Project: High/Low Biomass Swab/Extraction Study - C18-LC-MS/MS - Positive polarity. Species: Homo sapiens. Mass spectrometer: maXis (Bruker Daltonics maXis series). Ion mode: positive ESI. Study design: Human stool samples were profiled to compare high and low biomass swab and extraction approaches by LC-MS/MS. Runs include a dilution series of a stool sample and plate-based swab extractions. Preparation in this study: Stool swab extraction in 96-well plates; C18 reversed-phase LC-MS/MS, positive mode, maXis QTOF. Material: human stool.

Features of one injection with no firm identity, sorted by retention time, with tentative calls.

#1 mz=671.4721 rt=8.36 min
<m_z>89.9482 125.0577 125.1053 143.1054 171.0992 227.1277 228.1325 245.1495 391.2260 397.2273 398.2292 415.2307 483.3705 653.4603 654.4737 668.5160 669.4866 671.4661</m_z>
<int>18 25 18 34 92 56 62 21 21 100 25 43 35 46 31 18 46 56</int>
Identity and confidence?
Losses from the precursor: H2O to 653.4603.

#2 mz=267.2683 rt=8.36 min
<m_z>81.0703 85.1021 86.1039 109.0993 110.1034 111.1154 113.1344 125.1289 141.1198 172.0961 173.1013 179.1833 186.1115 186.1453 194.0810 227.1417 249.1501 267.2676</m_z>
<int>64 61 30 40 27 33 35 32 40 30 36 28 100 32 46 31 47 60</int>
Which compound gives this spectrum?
Ion formula probably C18H35O+.

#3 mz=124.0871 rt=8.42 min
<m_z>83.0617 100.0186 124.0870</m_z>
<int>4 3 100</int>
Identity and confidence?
Ion formula probably C6H10N3+. A better scan would help confirm this.
Peaks: m/z 124.0870 C6H10N3+ (precursor); m/z 83.0617 C4H7N2+ (loss of C2H3N)

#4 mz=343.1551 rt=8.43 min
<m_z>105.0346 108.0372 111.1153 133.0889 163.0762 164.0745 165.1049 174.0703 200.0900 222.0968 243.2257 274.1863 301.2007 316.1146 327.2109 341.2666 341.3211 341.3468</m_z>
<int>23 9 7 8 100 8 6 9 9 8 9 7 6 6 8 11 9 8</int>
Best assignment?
[M+H]+ of C20H22O5, probably Di(propylene glycol) dibenzoate, CC(COCC(C)OC(=O)c1ccccc1)OC(=O)c1ccccc1.
Structure candidates for C20H22O5 [M+H]+, most likely first: 0.83 Di(propylene glycol) dibenzoate, CC(COCC(C)OC(=O)c1ccccc1)OC(=O)c1ccccc1; 0.03 2-(2-benzoyloxypropoxy)propyl benzoate, CC(COC(=O)c1ccccc1)OCC(C)OC(=O)c1ccccc1; 0.14 not listed
Peaks: m/z 163.0762 C10H11O2+ (*CC(C)OC(=O)c1ccccc1); m/z 105.0346 C7H5O+ benzoyl

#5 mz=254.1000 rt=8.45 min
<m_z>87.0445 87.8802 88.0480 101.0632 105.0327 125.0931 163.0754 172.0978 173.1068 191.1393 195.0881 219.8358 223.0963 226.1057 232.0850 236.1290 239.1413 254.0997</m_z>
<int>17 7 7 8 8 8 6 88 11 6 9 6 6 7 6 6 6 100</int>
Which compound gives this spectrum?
Ion formula probably C10H17NNaO5+.
Structure candidates for C10H17NO5 [M+Na]+, most likely first: 0.38 2-[acetyl(2-acetyloxyethyl)amino]ethyl acetate, CC(=O)OCCN(CCOC(C)=O)C(C)=O; 0.62 not listed
Peaks: m/z 254.0997 C10H17NNaO5+ (precursor); m/z 226.1057 C9H17NNaO4+ (loss of CO); m/z 172.0978 C8H14NO3+ (loss of C2H3NaO2); m/z 163.0754 C10H11O2+ (loss of H6NNaO3); m/z 125.0931 C6H14NaO+ (loss of C4H3NO4); m/z 87.0445 C4H7O2+ (loss of C6H10NNaO3)

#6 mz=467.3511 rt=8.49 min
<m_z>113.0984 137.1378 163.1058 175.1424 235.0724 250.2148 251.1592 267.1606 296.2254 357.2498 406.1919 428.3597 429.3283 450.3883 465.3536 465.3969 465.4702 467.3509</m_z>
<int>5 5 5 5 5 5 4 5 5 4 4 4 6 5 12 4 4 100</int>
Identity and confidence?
Ion formula C29H48NaO3+; adduct and structure open. Another ion of the same compound would help confirm this.

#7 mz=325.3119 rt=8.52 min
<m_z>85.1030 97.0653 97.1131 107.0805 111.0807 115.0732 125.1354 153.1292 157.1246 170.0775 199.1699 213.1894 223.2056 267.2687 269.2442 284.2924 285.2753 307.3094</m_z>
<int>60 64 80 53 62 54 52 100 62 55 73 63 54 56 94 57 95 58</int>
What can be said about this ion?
Ion formula probably C21H41O2+. A better scan would help confirm this. Some main peaks are unassigned, so the spectrum may be mixed.

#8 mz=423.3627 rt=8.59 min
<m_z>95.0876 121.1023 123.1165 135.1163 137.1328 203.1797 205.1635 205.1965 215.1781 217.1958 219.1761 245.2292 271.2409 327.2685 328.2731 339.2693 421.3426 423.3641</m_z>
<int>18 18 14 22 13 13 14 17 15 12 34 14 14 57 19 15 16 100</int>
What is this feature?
Ion formula probably C30H47O+.
Peaks: m/z 423.3641 C30H47O+ (precursor); m/z 339.2693 C24H35O+ (loss of C6H12); m/z 327.2685 C23H35O+ (loss of C7H12); m/z 271.2409 C20H31+ (loss of C10H16O); m/z 219.1761 C15H23O+; m/z 217.1958 C16H25+; m/z 215.1781 C16H23+; m/z 205.1965 C15H25+; m/z 203.1797 C15H23+; m/z 137.1328 C10H17+; m/z 135.1163 C10H15+; m/z 123.1165 C9H15+; m/z 121.1023 C9H13+

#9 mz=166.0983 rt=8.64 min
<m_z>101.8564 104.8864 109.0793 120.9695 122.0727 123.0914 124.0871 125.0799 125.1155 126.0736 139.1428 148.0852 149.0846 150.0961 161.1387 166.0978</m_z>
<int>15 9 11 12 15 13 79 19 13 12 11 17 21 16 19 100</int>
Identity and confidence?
Ion formula C8H12N3O+; adduct and structure open. A better scan would help confirm this.

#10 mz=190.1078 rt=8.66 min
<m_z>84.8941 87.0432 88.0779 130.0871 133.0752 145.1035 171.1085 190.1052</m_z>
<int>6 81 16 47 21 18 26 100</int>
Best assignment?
Losses from the precursor: C2H4O2 to 130.0871. Small ions: 87.0432 C4H7O2+.

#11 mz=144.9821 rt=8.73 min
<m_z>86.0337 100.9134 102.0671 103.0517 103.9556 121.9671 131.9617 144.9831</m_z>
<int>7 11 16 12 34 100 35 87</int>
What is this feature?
Likely inorganic or metal-containing ion.

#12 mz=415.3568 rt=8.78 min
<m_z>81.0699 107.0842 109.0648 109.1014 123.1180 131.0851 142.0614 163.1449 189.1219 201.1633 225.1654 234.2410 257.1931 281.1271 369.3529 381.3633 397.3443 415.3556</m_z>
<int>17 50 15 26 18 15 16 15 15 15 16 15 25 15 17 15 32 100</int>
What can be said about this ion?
Ion formula probably C28H47O2+.

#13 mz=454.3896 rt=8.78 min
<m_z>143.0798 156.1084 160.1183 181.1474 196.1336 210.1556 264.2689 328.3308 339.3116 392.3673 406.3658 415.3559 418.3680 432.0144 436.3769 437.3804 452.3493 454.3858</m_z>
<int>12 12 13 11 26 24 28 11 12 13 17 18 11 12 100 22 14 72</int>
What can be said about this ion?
Ion formula probably C27H52NO4+.
Peaks: m/z 454.3858 C27H52NO4+ (precursor); m/z 436.3769 C27H50NO3+ (loss of H2O); m/z 418.3680 C27H48NO2+ (loss of 2 H2O); m/z 406.3658 C26H48NO2+ (loss of CH4O2); m/z 264.2689 C18H34N+ (loss of C9H18O4); m/z 196.1336 C11H18NO2+

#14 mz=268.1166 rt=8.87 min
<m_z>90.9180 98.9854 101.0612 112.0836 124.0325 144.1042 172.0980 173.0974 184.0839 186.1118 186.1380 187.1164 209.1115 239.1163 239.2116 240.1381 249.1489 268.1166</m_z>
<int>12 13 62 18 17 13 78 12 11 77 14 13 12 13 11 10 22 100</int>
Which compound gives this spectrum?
Ion C11H19NNaO5+, likely [M+Na]+ of C11H19NO5; structure open. A better scan would help confirm this.
Structure candidates for C11H19NO5 [M+Na]+, most likely first: 0.08 CCC(=O)OCCN(CCOC(C)=O)C(C)=O (in silico); 0.07 2-[formyl(2-propanoyloxyethyl)amino]ethyl propanoate, CCC(=O)OCCN(C=O)CCOC(=O)CC; 0.85 not listed
Peaks: m/z 268.1166 C11H19NNaO5+ (precursor); m/z 172.0980 C8H14NO3+ (loss of C3H5NaO2); m/z 101.0612 C5H9O2+ (loss of C6H10NNaO3)

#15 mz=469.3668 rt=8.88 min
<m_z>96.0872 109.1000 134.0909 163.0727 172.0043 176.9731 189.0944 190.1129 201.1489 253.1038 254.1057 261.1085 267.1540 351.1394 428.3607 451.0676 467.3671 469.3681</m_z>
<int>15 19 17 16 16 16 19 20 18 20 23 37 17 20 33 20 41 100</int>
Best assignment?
Ion formula C29H50NaO3+; adduct and structure open. Another ion of the same compound would help confirm this. Some main peaks are unassigned, so the spectrum may be mixed.
